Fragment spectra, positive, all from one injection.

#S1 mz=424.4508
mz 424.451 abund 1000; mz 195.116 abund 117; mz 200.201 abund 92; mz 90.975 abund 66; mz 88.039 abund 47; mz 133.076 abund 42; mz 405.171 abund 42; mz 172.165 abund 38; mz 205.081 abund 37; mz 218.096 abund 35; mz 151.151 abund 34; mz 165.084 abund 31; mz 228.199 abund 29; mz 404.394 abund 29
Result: Ion formula probably C28H58NO+. This scan alone may not settle the call. Observed at 597 s.

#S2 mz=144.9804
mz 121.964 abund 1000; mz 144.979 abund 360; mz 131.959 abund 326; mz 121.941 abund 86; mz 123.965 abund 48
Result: Ion formula probably C2H7ClO3P+. This scan alone may not settle the call. Some main peaks are unassigned, so the spectrum may be mixed. Observed at 598 s.

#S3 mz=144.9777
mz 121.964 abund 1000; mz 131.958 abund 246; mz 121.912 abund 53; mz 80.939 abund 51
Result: Likely inorganic or metal-containing ion. This scan alone may not settle the call. Observed at 603 s.

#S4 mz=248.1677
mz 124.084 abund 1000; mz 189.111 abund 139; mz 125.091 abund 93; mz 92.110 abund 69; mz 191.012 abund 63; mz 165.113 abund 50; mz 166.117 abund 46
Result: Ion formula probably C11H23N2O4+. What was isolated is the M+1 isotope of that ion. Observed at 604 s.

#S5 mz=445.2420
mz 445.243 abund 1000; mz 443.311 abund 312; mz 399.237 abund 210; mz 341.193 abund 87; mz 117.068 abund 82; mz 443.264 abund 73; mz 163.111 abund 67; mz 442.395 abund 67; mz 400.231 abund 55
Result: Ion formula probably C28H33N2O3+. This scan alone may not settle the call. Observed at 611 s.

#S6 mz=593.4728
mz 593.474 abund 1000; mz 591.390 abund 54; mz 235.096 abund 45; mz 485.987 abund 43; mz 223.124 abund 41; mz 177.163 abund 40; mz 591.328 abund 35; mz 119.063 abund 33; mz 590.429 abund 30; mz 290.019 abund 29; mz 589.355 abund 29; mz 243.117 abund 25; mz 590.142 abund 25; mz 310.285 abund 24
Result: Ion formula probably C36H65O6+. This scan alone may not settle the call. Observed at 615 s.

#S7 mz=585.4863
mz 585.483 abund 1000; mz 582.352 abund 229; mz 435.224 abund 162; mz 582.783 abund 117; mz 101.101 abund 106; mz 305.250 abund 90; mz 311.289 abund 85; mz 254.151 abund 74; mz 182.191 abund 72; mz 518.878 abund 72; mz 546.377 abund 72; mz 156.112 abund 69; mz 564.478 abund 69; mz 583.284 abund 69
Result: Ion formula probably C36H66NaO4+. Another ion of the same compound would help confirm this. Observed at 617 s.

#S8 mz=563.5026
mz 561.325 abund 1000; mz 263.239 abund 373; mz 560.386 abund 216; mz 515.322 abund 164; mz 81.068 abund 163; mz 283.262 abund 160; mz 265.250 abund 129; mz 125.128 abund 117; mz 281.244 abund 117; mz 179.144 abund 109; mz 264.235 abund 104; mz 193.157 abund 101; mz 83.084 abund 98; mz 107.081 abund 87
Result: Composition C36H67O4+; not identified further. This scan alone may not settle the call. Some main peaks are unassigned, so the spectrum may be mixed. Observed at 618 s.

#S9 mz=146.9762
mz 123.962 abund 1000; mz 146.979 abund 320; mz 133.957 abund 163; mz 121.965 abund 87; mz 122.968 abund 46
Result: Likely inorganic or metal-containing ion. Observed at 620 s.

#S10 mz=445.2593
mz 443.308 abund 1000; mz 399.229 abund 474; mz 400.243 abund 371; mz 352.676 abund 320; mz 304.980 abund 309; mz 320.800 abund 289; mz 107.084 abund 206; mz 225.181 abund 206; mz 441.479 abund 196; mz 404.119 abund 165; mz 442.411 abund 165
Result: Ion formula probably C27H33N4O2+. This scan alone may not settle the call. Observed at 622 s.

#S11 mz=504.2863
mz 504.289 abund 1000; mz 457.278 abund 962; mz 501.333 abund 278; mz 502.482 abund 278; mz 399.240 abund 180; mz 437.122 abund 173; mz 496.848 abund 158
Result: Ion formula probably C26H43NNaO7+. This scan alone may not settle the call. Observed at 622 s.

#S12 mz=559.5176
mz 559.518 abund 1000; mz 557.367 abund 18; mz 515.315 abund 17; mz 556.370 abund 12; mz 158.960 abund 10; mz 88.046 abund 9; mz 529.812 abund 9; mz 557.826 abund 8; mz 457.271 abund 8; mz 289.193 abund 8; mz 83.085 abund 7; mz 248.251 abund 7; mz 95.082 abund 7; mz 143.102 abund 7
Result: Composition C34H68N2NaO2+; not identified further. Another ion of the same compound would help confirm this. Observed at 625 s.

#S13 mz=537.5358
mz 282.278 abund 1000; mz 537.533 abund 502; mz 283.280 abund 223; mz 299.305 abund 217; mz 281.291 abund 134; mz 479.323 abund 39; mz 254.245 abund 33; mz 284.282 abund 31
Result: [M+H]+ of C34H68N2O2; a weak lead is N-[2-(hexadecanoylamino)ethyl]hexadecanamide, CCCCCCCCCCCCCCCC(=O)NCCNC(=O)CCCCCCCCCCCCCCC or something close to it. Likely class: Fatty Acyls. Observed at 625 s.
Candidates for C34H68N2O2 [M+H]+, with the chance of each: N-[2-(hexadecanoylamino)ethyl]hexadecanamide, CCCCCCCCCCCCCCCC(=O)NCCNC(=O)CCCCCCCCCCCCCCC (66%); something else (34%)
Annotated peaks: 537.533 = C34H69N2O2+ precursor; 299.305 = C18H39N2O+; 282.278 = C18H36NO+; 281.291 = C18H37N2+

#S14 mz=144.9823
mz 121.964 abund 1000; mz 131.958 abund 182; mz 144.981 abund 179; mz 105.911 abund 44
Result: Composition C2H7ClO3P+; not identified further. This scan alone may not settle the call. Some main peaks are unassigned, so the spectrum may be mixed. Observed at 626 s.

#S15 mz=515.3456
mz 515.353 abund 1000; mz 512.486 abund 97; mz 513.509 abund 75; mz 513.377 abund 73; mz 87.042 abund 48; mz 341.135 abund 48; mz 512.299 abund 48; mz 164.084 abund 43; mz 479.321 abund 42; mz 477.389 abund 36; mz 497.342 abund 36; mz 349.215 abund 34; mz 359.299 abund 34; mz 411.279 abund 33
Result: Mass differences fit 2 H2O to 479.321. Small ions: 87.042 C4H7O2+. Observed at 629 s.

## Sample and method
Organism or sample type: Homo sapiens
Acquired on: maXis
Study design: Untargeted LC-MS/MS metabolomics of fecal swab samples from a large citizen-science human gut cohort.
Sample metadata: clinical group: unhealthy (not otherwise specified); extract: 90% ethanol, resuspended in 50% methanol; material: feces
Project: AmericanGut3K dataset
Tags: Fecal
Accession: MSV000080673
